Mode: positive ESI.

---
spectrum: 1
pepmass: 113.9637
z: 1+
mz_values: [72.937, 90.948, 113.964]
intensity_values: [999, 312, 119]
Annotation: Probably not a sample metabolite as such: iron adduct ion, FeC2H4NO+. A better scan would help confirm this. (p = 0.95). tR 12.9 min.

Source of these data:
Organism: Mus musculus
Preparation in this study: Untargeted LC-MS/MS in positive mode with inclusion-list MS2; plasma and retina extracts from newborn mice.
Study design: Study of how hypoxia-inducible factor 1 mediated protection against oxygen-induced retinopathy in newborn mice involves serine and 1-carbon metabolism. Untargeted metabolite profiling compares mice given a hypoxia mimetic with controls, in plasma and retina.
Sample metadata: method: positive mode LC-MS/MS
Title: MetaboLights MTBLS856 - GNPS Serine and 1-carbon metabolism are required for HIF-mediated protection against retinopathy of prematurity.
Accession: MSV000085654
